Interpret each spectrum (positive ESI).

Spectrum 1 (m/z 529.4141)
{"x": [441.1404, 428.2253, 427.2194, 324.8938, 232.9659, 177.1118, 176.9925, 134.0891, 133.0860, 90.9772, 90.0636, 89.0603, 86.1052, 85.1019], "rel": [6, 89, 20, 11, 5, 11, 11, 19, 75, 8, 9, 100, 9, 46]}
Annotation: Ion C26H58NO9+, likely [M+NH4]+ of C26H54O9; structure open. Class: Organooxygen compounds. The selected precursor is its M+1 isotope peak. (p = 0.87). tR 233 s.

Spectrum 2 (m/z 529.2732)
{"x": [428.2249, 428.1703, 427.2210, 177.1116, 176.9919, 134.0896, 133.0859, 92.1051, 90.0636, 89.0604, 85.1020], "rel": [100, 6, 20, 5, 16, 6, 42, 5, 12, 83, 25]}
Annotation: Small ions: 89.0604 C4H9O2+, 85.1020 C6H13+. No formula scored well. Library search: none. tR 238 s.

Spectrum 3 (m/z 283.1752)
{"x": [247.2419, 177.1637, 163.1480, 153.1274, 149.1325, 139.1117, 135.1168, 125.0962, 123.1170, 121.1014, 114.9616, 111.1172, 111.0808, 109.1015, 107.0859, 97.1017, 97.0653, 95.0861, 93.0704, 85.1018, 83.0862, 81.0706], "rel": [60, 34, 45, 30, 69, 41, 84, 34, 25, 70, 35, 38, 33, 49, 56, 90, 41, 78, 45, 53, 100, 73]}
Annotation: Best ion formula, uncertain: C12H27O7+. Possibly formed in the source. (p = 0.87). tR 241 s.
Fragment ions: 81.0706 C6H9+; 83.0862 C6H11+; 85.1018 C6H13+; 93.0704 C7H9+; 95.0861 C7H11+; 97.0653 C6H9O+; 97.1017 C7H13+; 107.0859 C8H11+; 109.1015 C8H13+; 111.0808 C7H11O+; 111.1172 C8H15+; 121.1014 C9H13+; 123.1170 C9H15+; 125.0962 C8H13O+; 135.1168 C10H15+; 139.1117 C9H15O+; 149.1325 C11H17+; 153.1274 C10H17O+

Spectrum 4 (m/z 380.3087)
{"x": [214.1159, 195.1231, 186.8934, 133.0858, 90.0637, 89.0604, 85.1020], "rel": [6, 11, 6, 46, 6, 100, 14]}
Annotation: Best ion formula, uncertain: C20H43O6+. The selected precursor is its M+1 isotope peak. (p = 0.67). tR 248 s.

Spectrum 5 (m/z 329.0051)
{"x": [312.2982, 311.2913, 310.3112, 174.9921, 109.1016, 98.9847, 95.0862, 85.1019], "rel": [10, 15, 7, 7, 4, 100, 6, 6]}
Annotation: Best ion formula, uncertain: C9H19Cl3O4P+. The selected precursor is its M+2 isotope peak. tR 251 s.

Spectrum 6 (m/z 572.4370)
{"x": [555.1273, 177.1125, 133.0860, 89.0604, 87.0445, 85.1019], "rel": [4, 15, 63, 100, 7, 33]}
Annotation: [M+NH4]+ of C28H58O10; a weak lead is CCCCCCCCCCOCCOCCOCCOCCOCCOCCOCCOCCOCCO or something close to it. (p = 0.52). tR 253 s.
Chance of each structure for C28H58O10 [M+NH4]+: CCCCCCCCCCOCCOCCOCCOCCOCCOCCOCCOCCOCCO: 32%; CC(C)CCCCCCCOCCOCCOCCOCCOCCOCCOCCOCCOCCO: 4%; something else: 64%
Fragment ions: 85.1019 C6H13+; 87.0445 C4H7O2+; 89.0604 C4H9O2+; 133.0860 C6H13O3+; 177.1125 C8H17O4+

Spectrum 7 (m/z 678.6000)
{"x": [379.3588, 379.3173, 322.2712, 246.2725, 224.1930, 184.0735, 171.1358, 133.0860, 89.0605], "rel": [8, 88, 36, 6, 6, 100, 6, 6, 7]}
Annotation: Small ions: 133.0860 C6H13O3+, 89.0605 C4H9O2+. No formula scored well. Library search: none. tR 257 s.

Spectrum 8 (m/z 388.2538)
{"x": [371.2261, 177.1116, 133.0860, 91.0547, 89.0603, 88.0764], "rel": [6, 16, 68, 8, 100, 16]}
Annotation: [M+NH4]+ of C16H34O9, probably Octaethylene glycol, OCCOCCOCCOCCOCCOCCOCCOCCO. (p = 0.89). tR 259 s.
Chance of each structure for C16H34O9 [M+NH4]+: Octaethylene glycol, OCCOCCOCCOCCOCCOCCOCCOCCO: 89%; something else: 11%
Fragment ions: 89.0603 C4H9O2+; 91.0547 C7H7+; 133.0860 C6H13O3+

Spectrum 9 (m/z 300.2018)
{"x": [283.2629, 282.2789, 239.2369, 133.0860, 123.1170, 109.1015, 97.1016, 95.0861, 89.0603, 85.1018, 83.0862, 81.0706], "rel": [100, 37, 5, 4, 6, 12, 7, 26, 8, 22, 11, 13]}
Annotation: Best ion formula, uncertain: C12H30NO7+. This ion alone may not settle the call. Much of the strong signal is not assigned to this ion. tR 263 s.

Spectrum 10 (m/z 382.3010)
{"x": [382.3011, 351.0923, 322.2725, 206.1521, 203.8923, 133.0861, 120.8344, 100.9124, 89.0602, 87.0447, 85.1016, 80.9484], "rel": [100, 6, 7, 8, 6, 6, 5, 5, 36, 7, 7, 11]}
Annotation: Small ions: 133.0861 C6H13O3+, 89.0602 C4H9O2+, 87.0447 C4H7O2+, 85.1016 C6H13+. No formula scored well. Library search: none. tR 266 s.

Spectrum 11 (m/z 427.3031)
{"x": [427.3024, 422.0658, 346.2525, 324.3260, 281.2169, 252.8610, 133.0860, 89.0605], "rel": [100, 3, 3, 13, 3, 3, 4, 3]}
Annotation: Best ion formula, uncertain: C22H44NaO6+. tR 281 s.

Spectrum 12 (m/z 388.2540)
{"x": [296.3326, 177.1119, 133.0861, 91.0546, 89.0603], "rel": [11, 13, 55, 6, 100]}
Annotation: [M+NH4]+ of C16H34O9, probably Octaethylene glycol, OCCOCCOCCOCCOCCOCCOCCOCCO. (p = 0.89). tR 283 s.
Chance of each structure for C16H34O9 [M+NH4]+: Octaethylene glycol, OCCOCCOCCOCCOCCOCCOCCOCCO: 89%; something else: 11%
Fragment ions: 89.0603 C4H9O2+; 91.0546 C7H7+; 133.0861 C6H13O3+

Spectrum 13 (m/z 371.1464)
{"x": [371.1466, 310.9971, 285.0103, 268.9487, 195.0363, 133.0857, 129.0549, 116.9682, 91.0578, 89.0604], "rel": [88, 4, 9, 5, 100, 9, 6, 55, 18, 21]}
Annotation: Small ions: 129.0549 C6H9O3+, 89.0604 C4H9O2+. No formula scored well. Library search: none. tR 287 s.

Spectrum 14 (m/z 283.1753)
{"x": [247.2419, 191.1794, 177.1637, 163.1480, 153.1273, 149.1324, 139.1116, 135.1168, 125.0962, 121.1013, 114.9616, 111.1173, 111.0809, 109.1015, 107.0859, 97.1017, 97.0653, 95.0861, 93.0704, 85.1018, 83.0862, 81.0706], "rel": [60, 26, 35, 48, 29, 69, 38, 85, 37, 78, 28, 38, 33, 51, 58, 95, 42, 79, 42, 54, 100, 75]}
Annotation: [M+H]+ of C12H26O7, probably Hexaethylene glycol, OCCOCCOCCOCCOCCOCCO. (p = 0.84). tR 287 s.
Chance of each structure for C12H26O7 [M+H]+: Hexaethylene glycol, OCCOCCOCCOCCOCCOCCO: 84%; something else: 16%
Fragment ions: 81.0706 C6H9+; 83.0862 C6H11+; 85.1018 C6H13+; 93.0704 C7H9+; 95.0861 C7H11+; 97.0653 C6H9O+; 97.1017 C7H13+; 107.0859 C8H11+; 109.1015 C8H13+; 111.0809 C7H11O+; 111.1173 C8H15+; 121.1013 C9H13+; 125.0962 C8H13O+; 135.1168 C10H15+; 139.1116 C9H15O+; 149.1324 C11H17+; 153.1273 C10H17O+

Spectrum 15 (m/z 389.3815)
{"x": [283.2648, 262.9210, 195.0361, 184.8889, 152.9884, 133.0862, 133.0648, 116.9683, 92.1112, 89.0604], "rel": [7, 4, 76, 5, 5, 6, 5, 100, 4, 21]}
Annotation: Small ions: 133.0862 C6H13O3+, 89.0604 C4H9O2+. No formula scored well. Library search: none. tR 301 s.

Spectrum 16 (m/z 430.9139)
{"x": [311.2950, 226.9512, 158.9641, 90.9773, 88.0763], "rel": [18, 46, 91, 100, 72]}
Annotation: Likely salt cluster ion: C6H6O12Na7+. (p = 0.84). tR 314 s.

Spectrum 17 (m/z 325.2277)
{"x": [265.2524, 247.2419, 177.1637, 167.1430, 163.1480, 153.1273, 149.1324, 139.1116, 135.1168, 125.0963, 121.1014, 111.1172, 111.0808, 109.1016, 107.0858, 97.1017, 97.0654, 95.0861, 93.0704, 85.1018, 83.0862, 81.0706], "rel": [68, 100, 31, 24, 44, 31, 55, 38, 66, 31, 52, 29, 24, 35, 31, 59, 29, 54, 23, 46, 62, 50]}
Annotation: Composition C21H29N2O+; not identified further. (p = 0.93). tR 322 s.
Fragment ions: 81.0706 C6H9+; 83.0862 C6H11+; 85.1018 C6H13+; 93.0704 C7H9+; 95.0861 C7H11+; 97.0654 C6H9O+; 97.1017 C7H13+; 107.0858 C8H11+; 109.1016 C8H13+; 111.0808 C7H11O+; 111.1172 C8H15+; 121.1014 C9H13+; 125.0963 C8H13O+; 135.1168 C10H15+; 139.1116 C9H15O+; 149.1324 C11H17+; 153.1273 C10H17O+; 163.1480 C12H19+; 167.1430 C11H19O+; 177.1637 C13H21+

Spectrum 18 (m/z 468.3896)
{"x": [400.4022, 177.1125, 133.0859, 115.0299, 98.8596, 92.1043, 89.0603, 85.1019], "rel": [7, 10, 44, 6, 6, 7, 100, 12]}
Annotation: Ion C24H54NO7+, likely [M+NH4]+ of C24H50O7; structure open. (p = 0.85). tR 324 s.
Chance of each structure for C24H50O7 [M+NH4]+: Hexaethylene glycol monododecyl ether, CCCCCCCCCCCCOCCOCCOCCOCCOCCOCCO: 15%; CCCCCCCCCCC(C)OCCOCCOCCOCCOCCOCCO (in silico): 5%; CCCCCCCC(CCCC)OCCOCCOCCOCCOCCOCCO: 4%; something else: 76%
Fragment ions: 85.1019 C6H13+

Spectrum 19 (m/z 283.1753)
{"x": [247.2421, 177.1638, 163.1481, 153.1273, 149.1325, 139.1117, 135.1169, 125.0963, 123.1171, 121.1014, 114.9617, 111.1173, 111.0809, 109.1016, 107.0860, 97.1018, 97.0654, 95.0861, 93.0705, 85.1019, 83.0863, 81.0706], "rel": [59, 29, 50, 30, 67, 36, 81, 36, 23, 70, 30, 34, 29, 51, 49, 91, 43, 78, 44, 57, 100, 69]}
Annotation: [M+H]+ of C12H26O7, probably Hexaethylene glycol, OCCOCCOCCOCCOCCOCCO. (p = 0.84). tR 331 s.
Chance of each structure for C12H26O7 [M+H]+: Hexaethylene glycol, OCCOCCOCCOCCOCCOCCO: 84%; something else: 16%
Fragment ions: 81.0706 C6H9+; 83.0863 C6H11+; 85.1019 C6H13+; 93.0705 C7H9+; 95.0861 C7H11+; 97.0654 C6H9O+; 97.1018 C7H13+; 107.0860 C8H11+; 109.1016 C8H13+; 111.0809 C7H11O+; 111.1173 C8H15+; 121.1014 C9H13+; 123.1171 C9H15+; 125.0963 C8H13O+; 135.1169 C10H15+; 139.1117 C9H15O+; 149.1325 C11H17+; 153.1273 C10H17O+

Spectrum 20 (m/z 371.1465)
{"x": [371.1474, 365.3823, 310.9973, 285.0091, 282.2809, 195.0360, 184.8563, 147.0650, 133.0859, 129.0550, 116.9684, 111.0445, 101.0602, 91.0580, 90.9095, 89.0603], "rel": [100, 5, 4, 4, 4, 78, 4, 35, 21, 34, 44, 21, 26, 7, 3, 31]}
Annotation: Reads as metal adduct ion. (p = 0.57). tR 332 s.

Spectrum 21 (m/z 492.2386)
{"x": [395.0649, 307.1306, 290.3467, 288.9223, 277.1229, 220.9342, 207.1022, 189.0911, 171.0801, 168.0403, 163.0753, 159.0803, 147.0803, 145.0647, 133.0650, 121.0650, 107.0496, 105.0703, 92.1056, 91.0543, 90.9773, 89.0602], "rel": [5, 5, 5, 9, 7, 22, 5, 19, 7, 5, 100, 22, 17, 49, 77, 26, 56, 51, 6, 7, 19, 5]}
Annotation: Ion C29H34NO6+, likely [M+NH4]+ of C29H30O6; structure open. (p = 0.98). tR 337 s.
Chance of each structure for C29H30O6 [M+NH4]+: c1ccc(OCC2CO2)c(Cc2cccc(Cc3ccccc3OCC3CO3)c2OCC2CO2)c1: 9%; CC(c1ccc(OCC2CO2)cc1)(c1ccc(OCC2CO2)cc1)c1ccc(OCC2CO2)cc1: 6%; c1cc(OCC2CO2)ccc1Cc1ccc(Cc2ccc(OCC3CO3)cc2)c(OCC2CO2)c1: 4%; something else: 81%
Fragment ions: 91.0543 C7H7+; 105.0703 C8H9+; 107.0496 C7H7O+; 121.0650 C8H9O+; 133.0650 C9H9O+; 145.0647 C10H9O+; 147.0803 C10H11O+; 159.0803 C11H11O+; 163.0753 C10H11O2+; 189.0911 C12H13O2+; 207.1022 C12H15O3+; 277.1229 C19H17O2+

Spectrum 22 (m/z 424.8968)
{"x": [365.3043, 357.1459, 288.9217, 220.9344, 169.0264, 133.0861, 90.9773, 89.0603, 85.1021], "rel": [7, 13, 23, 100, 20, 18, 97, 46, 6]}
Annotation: Small ions: 133.0861 C6H13O3+, 89.0603 C4H9O2+, 85.1021 C6H13+. No formula scored well. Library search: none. tR 341 s.

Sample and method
Sample origin: Homo sapiens
MS platform: Exactive (Thermo Scientific)
Study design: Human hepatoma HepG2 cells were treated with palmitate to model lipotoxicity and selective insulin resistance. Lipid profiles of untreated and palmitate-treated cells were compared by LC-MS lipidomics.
Extract: chloroform/methanol
Strain: HepG2
Material: hepatoma cells
Treatment: palmitate
Data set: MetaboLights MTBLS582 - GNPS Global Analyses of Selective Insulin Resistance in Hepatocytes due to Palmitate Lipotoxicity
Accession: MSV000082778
